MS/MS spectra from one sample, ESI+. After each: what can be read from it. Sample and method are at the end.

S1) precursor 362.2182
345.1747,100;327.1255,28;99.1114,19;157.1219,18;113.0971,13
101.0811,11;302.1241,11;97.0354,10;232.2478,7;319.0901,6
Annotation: Composition C17H32NO7+; not identified further. A better scan would help confirm this. Much of the strong signal is not assigned to this ion. Elutes at 75 s.

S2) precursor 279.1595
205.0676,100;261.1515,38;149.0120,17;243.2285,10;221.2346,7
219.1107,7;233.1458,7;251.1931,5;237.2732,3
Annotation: Composition C16H23O4+; not identified further. A better scan would help confirm this. Much of the strong signal is not assigned to this ion. Elutes at 78 s.

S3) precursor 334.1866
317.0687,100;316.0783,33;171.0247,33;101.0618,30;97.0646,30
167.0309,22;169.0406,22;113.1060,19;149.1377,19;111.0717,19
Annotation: Ion formula probably C15H28NO7+. A better scan would help confirm this. Much of the strong signal is not assigned to this ion. Elutes at 79 s.

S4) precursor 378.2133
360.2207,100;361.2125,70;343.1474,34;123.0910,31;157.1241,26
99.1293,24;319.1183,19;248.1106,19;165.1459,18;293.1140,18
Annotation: Ion formula probably C17H32NO8+. A better scan would help confirm this. Much of the strong signal is not assigned to this ion. Elutes at 81 s.

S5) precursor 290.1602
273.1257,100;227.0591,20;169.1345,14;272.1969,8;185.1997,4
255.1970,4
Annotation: Composition C13H24NO6+; not identified further. A better scan would help confirm this. Much of the strong signal is not assigned to this ion. Elutes at 98 s.

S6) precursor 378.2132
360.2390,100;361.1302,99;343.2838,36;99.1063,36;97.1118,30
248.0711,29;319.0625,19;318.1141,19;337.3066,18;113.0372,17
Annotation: Ion formula probably C17H32NO8+. A better scan would help confirm this. Much of the strong signal is not assigned to this ion. Elutes at 106 s.

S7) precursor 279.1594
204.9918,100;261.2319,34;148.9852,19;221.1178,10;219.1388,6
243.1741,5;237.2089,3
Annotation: Ion formula probably C16H23O4+. Much of the strong signal is not assigned to this ion. Elutes at 115 s.

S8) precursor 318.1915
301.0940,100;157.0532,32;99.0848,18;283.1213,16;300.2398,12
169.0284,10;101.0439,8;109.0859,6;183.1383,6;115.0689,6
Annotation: Composition C15H28NO6+; not identified further. A better scan would help confirm this. Much of the strong signal is not assigned to this ion. Elutes at 120 s.

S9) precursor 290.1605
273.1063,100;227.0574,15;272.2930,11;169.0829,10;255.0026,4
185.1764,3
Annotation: Composition C13H24NO6+; not identified further. A better scan would help confirm this. Much of the strong signal is not assigned to this ion. Elutes at 122 s.

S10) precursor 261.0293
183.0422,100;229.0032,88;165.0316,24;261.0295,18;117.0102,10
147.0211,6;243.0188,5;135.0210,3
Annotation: Likely metal adduct ion. Elutes at 139 s.

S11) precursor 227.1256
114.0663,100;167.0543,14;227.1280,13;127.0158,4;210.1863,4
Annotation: Ion formula probably C8H15N6O2+. This spectrum alone may not be enough to confirm it. Elutes at 142 s.
Peak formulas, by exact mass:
m/z 114.0663 C4H8N3O+
m/z 227.1280 precursor

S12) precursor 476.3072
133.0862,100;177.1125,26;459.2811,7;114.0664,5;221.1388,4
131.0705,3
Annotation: Likely decaethylene glycol, OCCOCCOCCOCCOCCOCCOCCOCCOCCOCCO (C20H42O11, [M+NH4]+). Class: Organooxygen compounds. Elutes at 146 s.
Structure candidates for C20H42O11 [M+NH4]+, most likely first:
0.86 decaethylene glycol, OCCOCCOCCOCCOCCOCCOCCOCCOCCOCCO
0.14 not listed
Peak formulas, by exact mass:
m/z 133.0862 C6H13O3+
m/z 177.1125 C8H17O4+
m/z 459.2811 C20H43O11+

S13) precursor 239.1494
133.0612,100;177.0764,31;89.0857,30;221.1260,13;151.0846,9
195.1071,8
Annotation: Composition C10H23O6+; not identified further. A better scan would help confirm this. Much of the strong signal is not assigned to this ion. Elutes at 147 s.

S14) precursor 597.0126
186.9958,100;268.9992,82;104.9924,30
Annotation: Reads as salt cluster ion (C14H21O14Na8+). Elutes at 151 s.

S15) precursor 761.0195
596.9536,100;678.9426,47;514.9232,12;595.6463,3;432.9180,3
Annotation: Reads as salt cluster ion (C18H27O18Na10+). A better scan would help confirm this. Elutes at 153 s.

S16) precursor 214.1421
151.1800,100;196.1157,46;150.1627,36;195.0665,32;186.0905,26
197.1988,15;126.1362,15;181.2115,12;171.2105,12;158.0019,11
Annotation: Unknown. Elutes at 155 s.

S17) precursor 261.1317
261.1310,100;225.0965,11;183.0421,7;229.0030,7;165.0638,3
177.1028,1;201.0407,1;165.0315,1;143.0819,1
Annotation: Composition C10H22NaO6+; not identified further. Another ion of the same compound would help confirm this. Elutes at 157 s.

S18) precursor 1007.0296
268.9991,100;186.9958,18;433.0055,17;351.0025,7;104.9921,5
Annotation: Reads as salt cluster ion (C24H36O24Na13+). Elutes at 162 s.

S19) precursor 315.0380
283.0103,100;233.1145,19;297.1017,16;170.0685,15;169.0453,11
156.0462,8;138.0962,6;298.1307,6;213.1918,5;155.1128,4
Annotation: Ion formula probably C7H18NaO8P2+. A better scan would help confirm this. Elutes at 164 s.
Structure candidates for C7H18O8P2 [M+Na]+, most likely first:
0.20 CP(=O)(O)OCC(CO)(CO)COP(C)(=O)O
0.80 not listed
Peak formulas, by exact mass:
m/z 283.0103 C6H14NaO7P2+

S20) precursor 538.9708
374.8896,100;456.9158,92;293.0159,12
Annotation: Likely inorganic or metal-containing ion. A better scan would help confirm this. Elutes at 167 s.

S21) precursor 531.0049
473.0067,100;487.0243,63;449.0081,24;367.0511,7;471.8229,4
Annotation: Likely inorganic or metal-containing ion. A better scan would help confirm this. Elutes at 168 s.

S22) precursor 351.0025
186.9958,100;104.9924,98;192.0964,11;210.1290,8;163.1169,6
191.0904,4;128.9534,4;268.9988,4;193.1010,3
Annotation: Reads as salt cluster ion (C8H12O8Na5+). Elutes at 169 s.

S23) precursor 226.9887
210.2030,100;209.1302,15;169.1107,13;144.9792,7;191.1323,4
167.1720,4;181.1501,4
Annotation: Reads as salt cluster ion (C4H7O5Na4+). A better scan would help confirm this. Elutes at 173 s.

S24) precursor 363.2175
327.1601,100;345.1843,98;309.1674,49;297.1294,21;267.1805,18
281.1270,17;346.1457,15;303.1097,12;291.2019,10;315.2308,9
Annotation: Composition C21H31O5+; not identified further. A better scan would help confirm this. Much of the strong signal is not assigned to this ion. Elutes at 182 s.

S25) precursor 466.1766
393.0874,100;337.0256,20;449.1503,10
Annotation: Tentative formulas, best first: C28H24N3O4+ (score 0.80, explains 70%). Under C28H24N3O4+: peaks explained: 449.1503 C28H21N2O4+, 393.0874 C24H13N2O4+. Elutes at 184 s.

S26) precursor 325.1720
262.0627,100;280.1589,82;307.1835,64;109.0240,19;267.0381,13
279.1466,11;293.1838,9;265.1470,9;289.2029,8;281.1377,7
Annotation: Composition C20H22FN2O+; not identified further. A better scan would help confirm this. Elutes at 188 s.

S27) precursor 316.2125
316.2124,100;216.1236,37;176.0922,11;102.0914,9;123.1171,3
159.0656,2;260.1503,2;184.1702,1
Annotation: Tentatively COC(=O)CCC(=O)OCCN1C(C)(C)CC(O)CC1(C)C (C16H29NO5, [M+H]+). Elutes at 188 s.
Structure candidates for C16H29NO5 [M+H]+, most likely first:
0.64 COC(=O)CCC(=O)OCCN1C(C)(C)CC(O)CC1(C)C
0.06 C=C(CC(=O)OC)OOCCN1C(C)(C)CC(O)CC1(C)C
0.03 COC(=O)CCC(=O)OCCN1C(C)(C)CCC(O)C1(C)C
0.27 not listed
Peak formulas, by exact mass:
m/z 102.0914 C5H12NO+
m/z 123.1171 C9H15+
m/z 159.0656 C7H11O4+
m/z 176.0922 C7H14NO4+
m/z 216.1236 C10H18NO4+
m/z 260.1503 C12H22NO5+
m/z 316.2124 precursor

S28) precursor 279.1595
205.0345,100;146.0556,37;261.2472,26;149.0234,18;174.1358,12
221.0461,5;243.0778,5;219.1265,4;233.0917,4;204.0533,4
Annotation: Ion formula probably C16H23O4+. Much of the strong signal is not assigned to this ion. Elutes at 192 s.

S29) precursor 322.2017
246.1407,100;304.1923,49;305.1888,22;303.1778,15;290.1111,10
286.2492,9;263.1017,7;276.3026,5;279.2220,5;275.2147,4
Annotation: Ion formula probably C18H28NO4+. Elutes at 201 s.

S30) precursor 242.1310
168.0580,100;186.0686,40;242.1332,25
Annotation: Likely threo-Dihydrobupropion, CC(NC(C)(C)C)C(O)c1cccc(Cl)c1 (C13H20ClNO, [M+H]+). Elutes at 202 s.
Structure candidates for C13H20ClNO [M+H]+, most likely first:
0.78 threo-Dihydrobupropion, CC(NC(C)(C)C)C(O)c1cccc(Cl)c1
0.22 not listed
Peak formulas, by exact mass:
m/z 168.0580 C9H11ClN+
m/z 186.0686 C9H13ClNO+
m/z 242.1332 precursor

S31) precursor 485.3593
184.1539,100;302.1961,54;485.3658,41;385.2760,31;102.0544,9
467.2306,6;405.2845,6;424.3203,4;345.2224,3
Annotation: Ion formula probably C26H49N2O6+. A better scan would help confirm this. Elutes at 204 s.

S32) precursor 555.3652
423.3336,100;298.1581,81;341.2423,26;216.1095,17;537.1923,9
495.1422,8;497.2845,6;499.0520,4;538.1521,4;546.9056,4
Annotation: C29H51N2O8+; most likely C29H50N2O8 as [M+H]+. No structure assigned. A better scan would help confirm this. Elutes at 208 s.
Peak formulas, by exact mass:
m/z 298.1581 C19H22O3+•
m/z 423.3336 C22H47O7+

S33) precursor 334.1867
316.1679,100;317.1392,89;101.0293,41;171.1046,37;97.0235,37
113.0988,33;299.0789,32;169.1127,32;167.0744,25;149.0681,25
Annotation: Composition C15H28NO7+; not identified further. A better scan would help confirm this. Much of the strong signal is not assigned to this ion. Elutes at 211 s.

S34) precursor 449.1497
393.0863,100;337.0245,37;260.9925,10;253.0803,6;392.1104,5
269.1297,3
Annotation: Tentative formulas, best first: C20H25N4O6S+ (score 0.33, explains 67%). Losses from the precursor: C4H8 to 393.0863. Elutes at 211 s.

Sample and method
MS platform: LTQ Velos ETD
Run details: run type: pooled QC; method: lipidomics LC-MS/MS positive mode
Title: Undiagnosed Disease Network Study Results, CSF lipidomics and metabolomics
